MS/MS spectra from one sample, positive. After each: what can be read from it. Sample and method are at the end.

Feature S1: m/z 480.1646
m=173.060 i=6 = C11H9O2+
m=176.070 i=5 = C10H10NO2+
m=201.054 i=14 = C12H9O3+
m=218.081 i=4
m=220.060 i=11 = C11H10NO4+
m=239.107 i=14 = C16H15O2+
m=240.110 i=4
m=245.081 i=94 = C14H13O4+
m=246.084 i=8
m=253.122 i=5 = C17H17O2+
m=281.117 i=8 = C18H17O3+ loss of C8H9NO5
m=282.120 i=3
m=287.091 i=10 = C16H15O5+ loss of C10H11NO3
m=298.144 i=55 = C18H20NO3+ loss of C8H6O5
m=299.147 i=21
m=311.091 i=4 = C18H15O5+ loss of C8H11NO3
m=374.139 i=6 = C23H20NO4+ loss of C3H6O4
m=400.118 i=22 = C24H18NO5+ loss of C2H8O3
m=418.128 i=72 = C24H20NO6+ loss of C2H6O2
m=419.132 i=12
m=444.144 i=11 = C26H22NO6+ loss of 2 H2O
m=462.154 i=100 = C26H24NO7+ loss of H2O
m=463.158 i=20
m=480.165 i=18 = C26H26NO8+ (precursor)
Annotation: Best ion formula, uncertain: C26H26NO8+. Eluted at 215 s.

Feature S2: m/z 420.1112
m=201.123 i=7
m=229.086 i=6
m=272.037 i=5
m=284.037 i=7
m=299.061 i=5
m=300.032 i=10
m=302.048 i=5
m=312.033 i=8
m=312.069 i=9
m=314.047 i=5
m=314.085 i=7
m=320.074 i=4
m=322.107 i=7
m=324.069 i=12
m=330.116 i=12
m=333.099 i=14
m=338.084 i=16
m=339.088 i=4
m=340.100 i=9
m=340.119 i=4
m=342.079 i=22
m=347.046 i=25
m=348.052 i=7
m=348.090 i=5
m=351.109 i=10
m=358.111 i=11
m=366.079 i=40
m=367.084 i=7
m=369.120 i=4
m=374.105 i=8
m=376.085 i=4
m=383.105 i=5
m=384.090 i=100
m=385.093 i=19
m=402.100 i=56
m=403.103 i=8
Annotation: Losses from the precursor: H2O to 402.100, 2 H2O to 384.090, 3 H2O to 366.079. Eluted at 217 s.

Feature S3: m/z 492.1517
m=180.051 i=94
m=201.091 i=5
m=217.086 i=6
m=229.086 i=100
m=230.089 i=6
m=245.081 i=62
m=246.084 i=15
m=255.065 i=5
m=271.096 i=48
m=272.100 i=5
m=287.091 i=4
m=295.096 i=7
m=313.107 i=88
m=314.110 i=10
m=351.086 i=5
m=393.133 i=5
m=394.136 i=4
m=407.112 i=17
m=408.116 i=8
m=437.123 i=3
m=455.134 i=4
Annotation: Not annotated. Eluted at 217 s.

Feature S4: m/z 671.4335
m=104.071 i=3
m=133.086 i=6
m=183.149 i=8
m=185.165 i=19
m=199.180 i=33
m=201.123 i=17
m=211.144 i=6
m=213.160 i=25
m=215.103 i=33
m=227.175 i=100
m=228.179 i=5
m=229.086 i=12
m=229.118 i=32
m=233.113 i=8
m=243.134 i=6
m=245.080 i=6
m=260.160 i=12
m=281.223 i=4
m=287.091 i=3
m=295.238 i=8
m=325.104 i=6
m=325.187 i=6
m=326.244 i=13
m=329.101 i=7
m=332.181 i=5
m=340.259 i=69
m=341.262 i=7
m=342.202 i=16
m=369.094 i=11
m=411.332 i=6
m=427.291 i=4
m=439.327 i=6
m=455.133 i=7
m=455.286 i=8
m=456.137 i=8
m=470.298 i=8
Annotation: Fragments with one fitting formula: 133.086 C6H13O3+. Eluted at 217 s.

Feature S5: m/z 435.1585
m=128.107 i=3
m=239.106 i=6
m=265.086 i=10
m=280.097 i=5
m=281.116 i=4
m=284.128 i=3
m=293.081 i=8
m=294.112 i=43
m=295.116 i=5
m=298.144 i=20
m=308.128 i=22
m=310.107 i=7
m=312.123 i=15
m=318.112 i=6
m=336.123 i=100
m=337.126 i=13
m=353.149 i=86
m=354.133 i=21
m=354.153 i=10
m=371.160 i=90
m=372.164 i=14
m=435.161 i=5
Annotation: Candidate ion formulas, none certain: C21H27N2O6S+, score 0.28. Eluted at 218 s.

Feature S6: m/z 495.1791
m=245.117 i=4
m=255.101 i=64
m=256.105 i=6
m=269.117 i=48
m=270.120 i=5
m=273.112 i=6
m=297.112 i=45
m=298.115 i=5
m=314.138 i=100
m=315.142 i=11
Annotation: Candidate ion formulas, none certain: C23H31N2O8S+, score 0.41. Eluted at 218 s.

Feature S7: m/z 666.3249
m=101.071 i=100 = C4H9N2O+
m=102.074 i=3
m=129.066 i=7 = C5H9N2O2+
m=130.065 i=4 = C9H8N+
m=132.081 i=12 = C9H10N+
m=136.076 i=5 = C8H10NO+
m=159.092 i=5 = C10H11N2+
m=179.070 i=4 = C10H11O3+
m=182.129 i=5 = C9H16N3O+
m=183.113 i=5 = C9H15N2O2+
m=187.086 i=8 = C11H11N2O+
m=196.097 i=26 = C10H14NO3+
m=200.139 i=17 = C9H18N3O2+
m=210.124 i=8 = C10H16N3O2+
m=216.113 i=25 = C12H14N3O+
m=228.134 i=12 = C10H18N3O3+
m=229.086 i=4
m=244.108 i=98 = C13H14N3O2+
m=245.081 i=6 = C14H13O4+
m=245.111 i=7
m=255.149 i=4
m=261.135 i=8 = C13H17N4O2+
m=272.175 i=4
m=295.165 i=3
m=329.101 i=5 = C18H17O6+
m=344.172 i=4 = C17H22N5O3+
m=351.084 i=4 = C16H11N6O4+
m=372.167 i=69
m=373.170 i=9
m=405.213 i=8 = C20H29N4O5+
m=471.234 i=10 = C23H31N6O5+ loss of C10H13NO3
Annotation: Best ion formula, uncertain: C33H44N7O8+. Eluted at 219 s.
Possible structures for C33H43N7O8 [M+H]+ (probability): CC(NC(=O)C(CCC(N)=O)NC(=O)C(NC(=O)C(Cc1ccc(O)cc1)NC(=O)C(N)Cc1c[nH]c2ccccc12)C(C)C)C(=O)O (0.14) | CC(C)CC(NC(=O)C(Cc1ccc(O)cc1)NC(=O)C(CCC(N)=O)NC(=O)CNC(=O)C(N)Cc1c[nH]c2ccccc12)C(=O)O (in silico) (0.05) | CC(C)CC(NC(=O)C(N)CCC(N)=O)C(=O)NC(Cc1c[nH]c2ccccc12)C(=O)NCC(=O)NC(Cc1ccc(O)cc1)C(=O)O (in silico) (0.03) | not listed (0.78)

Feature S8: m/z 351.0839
m=112.039 i=1
m=113.060 i=1 = C6H9O2+
m=120.081 i=1
m=123.080 i=1 = C8H11O+
m=130.050 i=3
m=146.117 i=1
m=171.044 i=1 = C11H7O2+ loss of C7H9NaO4
m=203.016 i=1
m=227.106 i=1 = C15H15O2+ loss of C3HNaO4
m=229.086 i=1 = C14H13O3+ loss of C4H3NaO3
m=245.081 i=1 = C14H13O4+ loss of C4H3NaO2
m=246.084 i=1
m=248.074 i=1
m=255.101 i=2 = C16H15O3+ loss of C2HNaO3
m=256.105 i=1
m=269.117 i=1
m=291.086 i=1 = C15H15O6+ loss of C3HNa
m=292.063 i=1
m=296.099 i=1
m=297.112 i=1
m=307.057 i=1 = C16H12NaO5+ loss of C2H4O
m=309.073 i=13 = C16H14NaO5+ loss of C2H2O
m=310.077 i=1
m=314.111 i=2
m=314.138 i=1
m=315.142 i=1
m=332.120 i=3
m=333.073 i=2 = C18H14NaO5+ loss of H2O
m=333.122 i=1
m=334.076 i=1
m=351.084 i=100 = C18H16NaO6+ (precursor)
Annotation: Best ion formula, uncertain: C18H16NaO6+. Eluted at 219 s.

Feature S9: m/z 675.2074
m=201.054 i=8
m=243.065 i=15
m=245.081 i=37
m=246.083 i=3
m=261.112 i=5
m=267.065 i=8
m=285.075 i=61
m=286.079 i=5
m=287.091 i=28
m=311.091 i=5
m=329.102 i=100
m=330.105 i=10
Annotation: Candidate ion formulas, none certain: C24H39N2O20+, score 0.17. Eluted at 219 s.

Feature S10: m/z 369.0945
m=130.050 i=3
m=165.066 i=2
m=174.055 i=1
m=201.055 i=4 = C12H9O3+ loss of C6H9NaO4
m=201.091 i=8 = C13H13O2+ loss of C5H5NaO5
m=229.086 i=3 = C14H13O3+ loss of C4H5NaO4
m=241.047 i=2 = C12H10NaO4+ loss of C6H8O3
m=243.065 i=4 = C14H11O4+ loss of C4H7NaO3
m=245.081 i=16 = C14H13O4+ loss of C4H5NaO3
m=266.129 i=2
m=267.065 i=3 = C16H11O4+ loss of C2H7NaO3
m=283.058 i=1
m=285.075 i=6 = C16H13O5+ loss of C2H5NaO2
m=287.091 i=4 = C16H15O5+ loss of C2H3NaO2
m=311.091 i=2 = C18H15O5+ loss of H3NaO2
m=325.068 i=31 = C16H14NaO6+ loss of C2H4O
m=326.072 i=2
m=327.084 i=3 = C16H16NaO6+ loss of C2H2O
m=329.102 i=7 = C18H17O6+ loss of HNaO
m=348.075 i=1
m=351.084 i=9 = C18H16NaO6+ loss of H2O
m=352.089 i=1
m=369.094 i=100 = C18H18NaO7+ (precursor)
Annotation: Best ion formula, uncertain: C18H18NaO7+. Eluted at 220 s.

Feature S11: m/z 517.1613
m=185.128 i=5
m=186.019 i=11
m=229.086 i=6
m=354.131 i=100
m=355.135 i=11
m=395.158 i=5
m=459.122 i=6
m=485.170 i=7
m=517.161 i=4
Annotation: Candidate ion formulas, none certain: C23H30N2NaO8S+, score 0.15. Eluted at 220 s.

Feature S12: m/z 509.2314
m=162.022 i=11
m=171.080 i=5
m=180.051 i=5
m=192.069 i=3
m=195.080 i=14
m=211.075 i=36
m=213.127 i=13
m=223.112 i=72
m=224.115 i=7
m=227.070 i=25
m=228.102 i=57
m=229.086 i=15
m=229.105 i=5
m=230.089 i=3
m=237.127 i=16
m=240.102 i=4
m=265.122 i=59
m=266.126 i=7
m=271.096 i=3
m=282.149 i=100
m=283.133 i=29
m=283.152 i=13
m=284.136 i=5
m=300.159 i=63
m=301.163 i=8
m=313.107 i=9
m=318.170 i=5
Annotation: Candidate ion formulas, none certain: C25H37N2O7S+, score 0.43. Eluted at 220 s.

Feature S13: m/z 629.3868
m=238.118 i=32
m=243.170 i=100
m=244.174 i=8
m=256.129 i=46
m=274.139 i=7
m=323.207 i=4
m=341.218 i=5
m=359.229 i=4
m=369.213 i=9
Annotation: Unknown. Eluted at 221 s.

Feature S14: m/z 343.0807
m=231.065 i=4 = C13H11O4+ loss of C5H4O3
m=259.060 i=100 = C14H11O5+ loss of C4H4O2
m=260.063 i=9
m=285.039 i=7 = C15H9O6+ loss of C3H6O
m=298.158 i=29
m=301.070 i=13 = C16H13O6+ loss of C2H2O
m=302.153 i=5
m=325.070 i=5 = C18H13O6+ loss of H2O
m=326.153 i=3
m=343.081 i=22 = C18H15O7+ (precursor)
Annotation: Best ion formula, uncertain: C18H15O7+. Eluted at 221 s.
Possible structures for C18H14O7 [M+H]+ (probability): CC(=O)c1c(Cc2cc(O)cc(=O)o2)cc2cc(O)cc(O)c2c1O (0.16) | CC(=O)Cc1cc(=O)c2c(Cc3cc(O)cc(=O)o3)cc(O)cc2o1 (in silico) (0.03) | not listed (0.81)

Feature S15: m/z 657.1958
m=201.054 i=17 = C12H9O3+
m=243.065 i=23 = C14H11O4+
m=245.081 i=64 = C14H13O4+
m=246.084 i=5
m=267.065 i=17 = C16H11O4+
m=285.075 i=89 = C16H13O5+
m=286.079 i=9
m=287.091 i=41 = C16H15O5+
m=288.094 i=4
m=311.091 i=4
m=329.102 i=100 = C18H17O6+
m=330.105 i=11
m=351.084 i=4
m=352.087 i=3
Annotation: Best ion formula, uncertain: C36H33O12+. Eluted at 222 s.

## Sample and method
Species: Streptomyces sp.
Instrument: Q Exactive
Preparation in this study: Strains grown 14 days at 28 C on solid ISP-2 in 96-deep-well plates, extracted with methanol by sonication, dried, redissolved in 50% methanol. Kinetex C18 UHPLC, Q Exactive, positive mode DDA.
Sample: time: 14 days; method: C18 reversed phase, positive mode DDA, Q Exactive; extract: methanol; material: culture extract; medium: ISP-2 agar
Dataset: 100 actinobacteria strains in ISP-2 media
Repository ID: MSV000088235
